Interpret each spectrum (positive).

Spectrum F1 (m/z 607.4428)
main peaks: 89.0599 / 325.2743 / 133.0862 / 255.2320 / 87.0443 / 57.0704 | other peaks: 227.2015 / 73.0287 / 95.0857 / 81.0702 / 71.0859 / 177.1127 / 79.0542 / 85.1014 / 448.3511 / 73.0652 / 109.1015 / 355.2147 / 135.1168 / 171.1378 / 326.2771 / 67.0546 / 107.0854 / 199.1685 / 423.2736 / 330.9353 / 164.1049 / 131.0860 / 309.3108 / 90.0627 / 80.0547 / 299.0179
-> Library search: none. Tentative formulas, best first: C32H63O10+ (94% of fragment height). Low-mass fragments fit 95.0857 C7H11+, 89.0599 C4H9O2+, 87.0443 C4H7O2+, 85.1014 C6H13+, 81.0702 C6H9+, 79.0542 C6H7+, 73.0652 C4H9O+, 73.0287 C3H5O2+, 71.0859 C5H11+, 57.0704 C4H9+. Commonly read as 89.0599 (polyethylene glycol unit), though other structures fit. RT = 7.2 min

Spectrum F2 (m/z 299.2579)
main peaks: 71.0859 [C5H11+] / 57.0704 [C4H9+] / 141.1275 [C9H17O+] / 81.0701 [C6H9+] / 69.0704 [C5H9+] / 83.0858 [C6H11+] / 67.0546 [C5H7+] / 123.1170 [C9H15+] / 97.1011 [C7H13+] / 95.0857 [C7H11+] / 109.1013 [C8H13+] / 107.0858 [C8H11+] | other peaks: 55.0548 [C4H7+] / 245.2271 [C18H29+ (3 H2O lost)] / 133.1011 / 111.1168 [C8H15+] / 161.1329 [C12H17+] / 263.2382 [C18H31O+ (2 H2O lost)] / 147.1168 [C11H15+] / 253.2542 / 119.0854 [C9H11+] / 89.0599 / 153.1275 [C10H17O+] / 175.1482 / 91.0542 [C7H7+] / 240.2321 / 179.1436 / 137.1319 [C10H17+] / 149.1325 [C11H17+] / 255.2802
-> C18H35O3+; most likely C18H34O3 as [M+H]+. No structure assigned. Confidence 0.82. RT = 7.2 min.
Structure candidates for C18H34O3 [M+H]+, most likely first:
9-Oxooctadecanoic acid, CCCCCCCCCC(=O)CCCCCCCC(=O)O 0.30
10-Oxooctadecanoic acid, CCCCCCCCC(=O)CCCCCCCCC(=O)O 0.05
FA 18:1+1O, CCCCCCCCC1OC1CCCCCCCC(=O)O 0.04
something else 0.61

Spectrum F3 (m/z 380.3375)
main peaks: 89.0599 / 133.0862 / 57.0704 [C4H9+] / 195.1228 [C8H19O5+] / 71.0860 [C5H11+] / 363.3097 [C20H43O5+ (NH3 lost)] / 85.1015 [C6H13+] | other peaks: 177.1124 / 356.2185 / 121.0758 / 107.0700 [C4H11O3+] / 87.0443 [C4H7O2+] / 151.0963 [C6H15O4+] / 73.0652 / 275.0934 / 357.2199 / 95.0858 / 83.0859 / 295.3542 / 161.0979 / 178.9170 / 262.9622
-> Likely 3,6,9,12-Tetraoxatetracosan-1-ol, CCCCCCCCCCCCOCCOCCOCCOCCO or a close isomer (C20H42O5, [M+NH4]+). Likely class: Organooxygen compounds. Confidence 0.79. RT = 7.2 min.
Structure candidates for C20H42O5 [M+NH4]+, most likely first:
3,6,9,12-Tetraoxatetracosan-1-ol, CCCCCCCCCCCCOCCOCCOCCOCCO 0.79
2-[2-[2-[2-(5-methylundecoxy)ethoxy]ethoxy]ethoxy]ethanol, CCCCCCC(C)CCCCOCCOCCOCCOCCO 0.05
something else 0.16

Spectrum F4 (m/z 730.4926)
main peaks: 227.2009 [C14H27O2+] / 89.0599 [C4H9O2+] / 73.0288 [C3H5O2+] / 117.0547 [C5H9O3+] / 133.0862 | other peaks: 87.0443 [C4H7O2+] / 228.2051 / 57.0703 [C4H9+] / 177.1126 / 85.1014 [C6H13+] / 71.0859 [C5H11+] / 59.0496 [C3H7O+] / 95.0858 [C7H11+] / 121.0757 / 81.0702 / 67.0548 / 255.2319
-> [M+NH4]+ of C35H68O14; a weak lead is CCCCCCCCCCCC(=O)OCCOCCOCCOCCOCCOCCOCCOCCOCCOCCOCCC(=O)O or something close to it. Confidence 0.51. RT = 7.2 min.
Structure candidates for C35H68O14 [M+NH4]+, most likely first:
CCCCCCCCCCCC(=O)OCCOCCOCCOCCOCCOCCOCCOCCOCCOCCOCCC(=O)O 0.35
CCCCCCCCCCCC(=O)OCCOCCOCCOCCOCCOCCOCCOCCOCCOCCOCC(=O)OC 0.18
something else 0.47

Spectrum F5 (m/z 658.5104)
main peaks: 89.0598 [C4H9O2+] / 73.0287 [C3H5O2+] / 133.0861 / 57.0704 [C4H9+] / 71.0859 [C5H11+] / 85.1014 [C6H13+] / 227.2007 [C14H27O2+] | other peaks: 87.0443 [C4H7O2+] / 177.1123 / 73.0652 [C4H9O+] / 117.0911 [C6H13O2+] / 117.0546 [C5H9O3+] / 97.1015 [C7H13+] / 99.1169 [C7H15+] / 447.3468 / 155.1793 / 228.2041 / 205.1073 / 59.0496 / 221.1380 / 131.0705 / 83.0858 / 69.0702 / 80.0547 / 55.0547 / 379.1834 / 107.0702 / 448.3521 / 243.2319 / 166.0901 / 255.2323
-> C33H72NO11+; most likely C33H68O11 as [M+NH4]+. No structure assigned. This scan alone may not settle the call. Confidence 0.90. RT = 7.2 min.
Structure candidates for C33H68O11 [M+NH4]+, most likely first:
C13-Alcohol-10-ethoxylate, CCCCCCCCCCCCCOCCOCCOCCOCCOCCOCCOCCOCCOCCOCCO 0.42
CC(C)CCCCCCCCCCOCCOCCOCCOCCOCCOCCOCCOCCOCCOCCO 0.04
something else 0.54

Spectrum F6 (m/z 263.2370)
main peaks: 263.2372 [precursor] / 81.0701 [C6H9+] / 95.0857 [C7H11+] / 245.2267 [C18H29+ (H2O lost)] / 109.1014 [C8H13+] / 67.0546 [C5H7+] / 133.1014 / 57.0704 [C4H9+] / 107.0857 [C8H11+] / 123.1169 [C9H15+] / 121.1014 [C9H13+] / 147.1170 [C11H15+] / 71.0859 [C5H11+] / 119.0857 [C9H11+] / 135.1170 [C10H15+] / 161.1328 [C12H17+] / 93.0700 [C7H9+] | other peaks: 79.0544 [C6H7+] / 141.1275 [C9H17O+] / 149.1326 [C11H17+] / 69.0703 [C5H9+] / 105.0700 [C8H9+] / 83.0858 [C6H11+] / 163.1484 [C12H19+] / 91.0544 [C7H7+] / 175.1485 [C13H19+ (C5H12O lost)] / 137.1327 [C10H17+] / 97.1012 [C7H13+] / 97.0649 [C6H9O+] / 189.1638 [C14H21+ (C4H10O lost)] / 85.0650 [C5H9O+] / 55.0548 [C4H7+] / 137.0964 [C9H13O+] / 165.1640 [C12H21+ (C6H10O lost)] / 246.2304 / 177.1643 [C13H21+ (C5H10O lost)]
-> The ion is C18H31O+. Likely class: Fatty Acyls. Confidence 1.00. RT = 7.2 min

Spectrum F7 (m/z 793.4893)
main peaks: 89.0599 [C4H9O2+] / 133.0860 / 87.0442 [C4H7O2+] / 73.0289 [C3H5O2+] | other peaks: 227.2012 [C14H27O2+] / 57.0703 [C4H9+] / 79.0547 [C6H7+] / 85.1013 [C6H13+] / 95.0858 [C7H11+] / 81.0702 [C6H9+] / 171.1377 [C10H19O2+] / 73.0652 [C4H9O+] / 69.0704 [C5H9+] / 117.0913 [C6H13O2+] / 71.0861 [C5H11+] / 143.8276 / 67.0548 [C5H7+] / 220.8544 / 668.4339 / 639.8293 / 349.8494 / 327.1409 [C14H24NaO7+] / 231.2890 / 156.9112 / 59.9785 / 93.0701 [C7H9+] / 55.0546 [C4H7+] / 53.0301
-> Ion formula probably C38H74NaO15+. This ion alone may not settle the call. Confidence 0.68. RT = 7.2 min

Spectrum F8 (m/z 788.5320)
main peaks: 227.2009 [C14H27O2+] / 87.0442 [C4H7O2+] / 89.0599 [C4H9O2+] / 115.0755 [C6H11O2+] / 73.0287 [C3H5O2+] / 133.0862 | other peaks: 71.0860 [C5H11+] / 57.0704 [C4H9+] / 85.1014 [C6H13+] / 73.0651 [C4H9O+] / 228.2043 / 177.1125 / 81.0701 [C6H9+] / 117.0912 / 131.0705 / 67.0546 / 159.1014 / 215.1285
-> [M+NH4]+ of C38H74O15; a weak lead is CCCCCCCCCCCC(=O)OCCOCCOCCOCCOCCOCCOCCOCCOCCOCCOCCOCCOC(C)=O or something close to it. Confidence 0.51. RT = 7.2 min.
Structure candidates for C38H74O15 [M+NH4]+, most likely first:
CCCCCCCCCCCC(=O)OCCOCCOCCOCCOCCOCCOCCOCCOCCOCCOCCOCCOC(C)=O 0.37
CCCCCCCCCCCC(=O)OCCOCCOCCOCCOCCOCCOCCOCCOCCOCCOCCOCCC(=O)OC 0.11
something else 0.52

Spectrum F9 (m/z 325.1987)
main peaks: 325.1990 [precursor] | other peaks: 71.0859 [C5H11+] / 81.0700 [C6H9+] / 57.0704 [C4H9+] / 95.0858 [C7H11+] / 67.0546 [C5H7+] / 109.1014 [C8H13+] / 213.1860 [C13H25O2+] / 155.1061 [C9H15O2+] / 97.1012 [C7H13+] / 142.0032 / 159.2009 / 166.8098 / 62.9856
-> C16H30NaO5+; most likely C16H30O5 as [M+Na]+. No structure assigned. This ion alone may not settle the call. Confidence 0.83. RT = 7.3 min

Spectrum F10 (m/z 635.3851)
main peaks: 89.0599 [C4H9O2+] / 133.0861 / 87.0443 [C4H7O2+] | other peaks: 227.2008 [C14H27O2+] / 177.1124 / 121.0754 / 131.0705 / 228.2041 / 447.3466 / 73.0288 / 73.0650 / 215.1281
-> Likely HO-PEG14-OH, OCCOCCOCCOCCOCCOCCOCCOCCOCCOCCOCCOCCOCCOCCO or a close isomer (C28H58O15, [M+H]+). Likely class: Organooxygen compounds. Confidence 0.80. RT = 7.3 min.
Structure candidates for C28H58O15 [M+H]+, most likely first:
HO-PEG14-OH, OCCOCCOCCOCCOCCOCCOCCOCCOCCOCCOCCOCCOCCOCCO 0.41
something else 0.59

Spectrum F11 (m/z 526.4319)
main peaks: 89.0599 / 133.0861 / 57.0704 [C4H9+] / 73.0288 [C3H5O2+] / 71.0859 [C5H11+] / 143.0341 [C6H7O4+] / 145.0497 [C6H9O4+] / 85.1014 [C6H13+] / 225.0067 | other peaks: 177.1122 / 73.0651 [C4H9O+] / 227.2009 [C14H27O2+] / 151.0970 [C6H15O4+] / 87.0442 [C4H7O2+] / 117.0911 [C6H13O2+] / 97.1013 [C7H13+] / 107.0704 [C4H11O3+] / 327.2025 [C14H31O8+] / 447.3483 / 83.0858 / 283.1753 / 99.1171 / 117.0547 / 243.2322 / 255.2326 / 206.9965 / 55.0548 / 155.1801 / 99.0444 / 287.2577
-> [M+NH4]+ of C27H56O8; a weak lead is CCCCCCCCCCCCCOCCOCCOCCOCCOCCOCCOCCO or something close to it. Confidence 0.65. RT = 7.3 min.
Structure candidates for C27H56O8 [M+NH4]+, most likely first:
CCCCCCCCCCCCCOCCOCCOCCOCCOCCOCCOCCO 0.65
CC(C)CCCCCCCCCCOCCOCCOCCOCCOCCOCCOCCO 0.04
something else 0.31

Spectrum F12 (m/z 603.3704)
main peaks: 603.3717 [precursor] / 89.0599 [C4H9O2+] / 171.1382 [C10H19O2+] / 133.0858 / 87.0443 [C4H7O2+] / 401.2347 / 57.0704 [C4H9+] / 227.2009 [C14H27O2+] | other peaks: 81.0700 [C6H9+] / 73.0288 [C3H5O2+] / 79.0545 [C6H7+] / 71.0859 [C5H11+] / 447.3458 / 95.0856 [C7H11+] / 109.1018 [C8H13+] / 172.1415 / 80.0547 / 177.1120 / 215.1285 [C11H19O4+] / 102.0677 / 166.0891 / 127.9113 / 55.0547 [C4H7+] / 119.0850 [C9H11+] / 107.0853 [C8H11+] / 200.9527
-> C29H56NaO11+; most likely C29H56O11 as [M+Na]+. No structure assigned. This ion alone may not settle the call. Confidence 0.74. RT = 7.3 min

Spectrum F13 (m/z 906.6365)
main peaks: 255.2321 [C16H31O2+] / 89.0599 [C4H9O2+] | other peaks: 133.0861 / 256.2354 / 87.0442 [C4H7O2+] / 177.1124
-> Likely CCCCCCCCCCCCCC(=O)OCCOCCOCCOCCOCCOCCOCCOCCOCCOCCOCCOCCOCCOCCOCCO or a close isomer (C44H88O17, [M+NH4]+). Confidence 0.77. RT = 7.3 min.
Structure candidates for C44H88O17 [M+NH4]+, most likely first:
CCCCCCCCCCCCCC(=O)OCCOCCOCCOCCOCCOCCOCCOCCOCCOCCOCCOCCOCCOCCOCCO 0.77
something else 0.23

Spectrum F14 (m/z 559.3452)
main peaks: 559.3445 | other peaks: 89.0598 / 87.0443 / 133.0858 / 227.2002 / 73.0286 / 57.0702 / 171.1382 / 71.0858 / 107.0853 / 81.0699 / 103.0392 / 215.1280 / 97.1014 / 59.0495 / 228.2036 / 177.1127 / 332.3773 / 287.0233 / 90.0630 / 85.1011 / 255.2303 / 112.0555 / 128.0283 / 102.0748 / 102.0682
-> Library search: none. Tentative formulas, best first: C29H51O10+ (87% of fragment height). Low-mass fragments fit 171.1382 C10H19O2+, 107.0853 C8H11+, 103.0392 C4H7O3+, 97.1014 C7H13+, 89.0598 C4H9O2+, 87.0443 C4H7O2+, 85.1011 C6H13+, 81.0699 C6H9+, 73.0286 C3H5O2+, 71.0858 C5H11+, 59.0495 C3H7O+, 57.0702 C4H9+. Commonly read as 89.0598 (polyethylene glycol unit), though other structures fit. RT = 7.3 min

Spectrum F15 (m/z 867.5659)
main peaks: 867.5683 [precursor] / 89.0600 [C4H9O2+] / 87.0443 [C4H7O2+] / 133.0861 | other peaks: 256.2349 / 107.0855 [C8H11+] / 255.2322 [C16H31O2+] / 95.0857 [C7H11+] / 171.1379 [C10H19O2+] / 215.1279 [C11H19O4+] / 496.1861 / 606.4590 / 131.0863 [C10H11+] / 200.0563
-> Likely CCCCCCCCCCCCCC(=O)OCCOCCOCCOCCOCCOCCOCCOCCOCCOCCOCCOCCOCCOCCO or a close isomer (C42H84O16, [M+Na]+). This ion alone may not settle the call. Confidence 0.73. RT = 7.3 min

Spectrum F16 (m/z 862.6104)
main peaks: 255.2321 [C16H31O2+] / 89.0598 [C4H9O2+] | other peaks: 133.0861 / 256.2354 / 87.0442 / 177.1123
-> Likely CCCCCCCCCCCCCC(=O)OCCOCCOCCOCCOCCOCCOCCOCCOCCOCCOCCOCCOCCOCCO or a close isomer (C42H84O16, [M+NH4]+). Likely class: Fatty Acyls. Confidence 0.77. RT = 7.3 min.
Structure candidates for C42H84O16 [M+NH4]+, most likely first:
CCCCCCCCCCCCCC(=O)OCCOCCOCCOCCOCCOCCOCCOCCOCCOCCOCCOCCOCCOCCO 0.77
something else 0.23

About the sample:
Species: Homo sapiens
Instrument: Q Exactive
Swab type: S1
Method: C18 RP-UHPLC Q Exactive positive
Material: feces
Extract: 100% water
Data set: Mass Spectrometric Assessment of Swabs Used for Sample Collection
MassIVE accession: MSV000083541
